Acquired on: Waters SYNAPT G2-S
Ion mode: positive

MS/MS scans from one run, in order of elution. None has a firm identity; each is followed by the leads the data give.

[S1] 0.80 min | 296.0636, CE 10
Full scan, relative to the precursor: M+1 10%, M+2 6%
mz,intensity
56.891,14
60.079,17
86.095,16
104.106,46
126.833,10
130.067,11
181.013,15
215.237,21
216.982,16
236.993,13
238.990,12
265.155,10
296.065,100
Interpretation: [M+K]+ of C8H20NO6P; best candidate, uncertain: Glycero-3-phosphocholine, C[N+](C)(C)CCOP(=O)([O-])OCC(O)CO.

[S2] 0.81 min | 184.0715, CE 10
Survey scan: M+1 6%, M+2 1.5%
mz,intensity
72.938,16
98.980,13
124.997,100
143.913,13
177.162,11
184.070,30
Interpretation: Composition C5H15NO4P+; not identified further. This scan alone may not settle the call. Much of the strong signal is not assigned to this ion.

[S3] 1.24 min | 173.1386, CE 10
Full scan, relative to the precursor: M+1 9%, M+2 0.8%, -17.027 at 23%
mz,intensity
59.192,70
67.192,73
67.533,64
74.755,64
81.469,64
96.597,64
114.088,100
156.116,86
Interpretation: Composition C7H17N4O+; not identified further. This scan alone may not settle the call. Much of the strong signal is not assigned to this ion.

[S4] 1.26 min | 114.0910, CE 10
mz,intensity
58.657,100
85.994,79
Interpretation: Composition C6H12NO+; not identified further. Possibly formed in the source. Much of the strong signal is not assigned to this ion.

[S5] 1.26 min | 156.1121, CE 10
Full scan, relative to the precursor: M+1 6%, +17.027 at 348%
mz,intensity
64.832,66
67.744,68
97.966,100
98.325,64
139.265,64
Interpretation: Composition C7H14N3O+; not identified further. Another ion of the same compound would help confirm this. Much of the strong signal is not assigned to this ion.

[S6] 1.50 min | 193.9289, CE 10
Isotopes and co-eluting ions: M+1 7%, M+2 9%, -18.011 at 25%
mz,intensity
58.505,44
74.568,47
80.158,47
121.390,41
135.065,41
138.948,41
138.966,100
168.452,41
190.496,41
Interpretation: Likely inorganic or metal-containing ion. This scan alone may not settle the call.

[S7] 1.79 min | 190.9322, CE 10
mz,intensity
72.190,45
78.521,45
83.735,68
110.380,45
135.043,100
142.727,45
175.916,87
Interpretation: Likely inorganic or metal-containing ion. This scan alone may not settle the call.

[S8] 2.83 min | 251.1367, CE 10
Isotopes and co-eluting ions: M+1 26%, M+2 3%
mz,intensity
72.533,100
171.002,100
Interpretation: Tentative composition C13H19N2O3+. This scan alone may not settle the call. Much of the strong signal is not assigned to this ion.

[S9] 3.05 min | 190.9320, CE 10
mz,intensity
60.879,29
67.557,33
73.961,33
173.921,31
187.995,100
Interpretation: Likely inorganic or metal-containing ion. This scan alone may not settle the call.

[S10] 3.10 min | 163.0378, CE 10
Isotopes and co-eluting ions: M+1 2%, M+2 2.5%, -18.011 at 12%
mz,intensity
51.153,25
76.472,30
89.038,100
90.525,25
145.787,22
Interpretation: Tentative composition C9H7O3+. Possibly formed in the source. Much of the strong signal is not assigned to this ion.

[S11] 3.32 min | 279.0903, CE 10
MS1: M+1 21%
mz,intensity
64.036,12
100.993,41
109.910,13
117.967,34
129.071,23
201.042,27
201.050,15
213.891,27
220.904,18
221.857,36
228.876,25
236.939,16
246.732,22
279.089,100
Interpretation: Composition C18H16OP+; not identified further. This scan alone may not settle the call. Much of the strong signal is not assigned to this ion.

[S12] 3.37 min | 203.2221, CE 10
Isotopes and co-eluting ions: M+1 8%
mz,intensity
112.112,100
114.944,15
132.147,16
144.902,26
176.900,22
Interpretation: Composition C10H27N4+; not identified further. This scan alone may not settle the call. Much of the strong signal is not assigned to this ion.

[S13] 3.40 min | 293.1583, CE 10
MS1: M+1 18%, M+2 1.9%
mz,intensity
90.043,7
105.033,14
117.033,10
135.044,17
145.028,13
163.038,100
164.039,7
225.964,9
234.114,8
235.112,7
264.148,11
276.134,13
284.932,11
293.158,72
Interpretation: Mass differences fit NH3 to 276.134. Ranked ion formulas (unconfirmed): C14H21N4O3+ (score 0.83, explains 55%). The first would be C14H20N4O3 as [M+H]+. Under C14H21N4O3+: peaks explained: 276.134 C14H18N3O3+, 163.038 C9H7O3+, 145.028 C9H5O2+, 135.044 C8H7O2+, 117.033 C8H5O+, 105.033 C7H5O+. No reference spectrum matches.

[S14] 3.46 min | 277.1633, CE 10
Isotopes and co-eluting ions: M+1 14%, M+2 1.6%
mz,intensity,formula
91.052,12,
114.101,13,
119.050,8,C8H7O+
120.050,7,
147.043,100,C9H7O2+
148.047,14,
195.909,7,
201.045,9,
217.132,9,C13H17N2O+
260.137,13,C14H18N3O2+
260.142,12,
261.133,9,C13H17N4O2+
261.142,7,
277.165,67,precursor
Interpretation: [M+H]+ of C14H20N4O2; best candidate, uncertain: Coumaroyl agmatine, NC(N)=NCCCCNC(=O)C=Cc1ccc(O)cc1. Class: Cinnamic acids and derivatives.
Chance of each structure for C14H20N4O2 [M+H]+: Coumaroyl agmatine, NC(N)=NCCCCNC(=O)C=Cc1ccc(O)cc1: 0.61; NC(N)=NCCCCNC(=O)C=Cc1cccc(O)c1 (in silico): 0.03; other: 0.36

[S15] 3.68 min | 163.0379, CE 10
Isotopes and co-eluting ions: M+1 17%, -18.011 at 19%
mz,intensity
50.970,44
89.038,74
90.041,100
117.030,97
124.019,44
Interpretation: Composition C9H7O3+; not identified further. Much of the strong signal is not assigned to this ion.
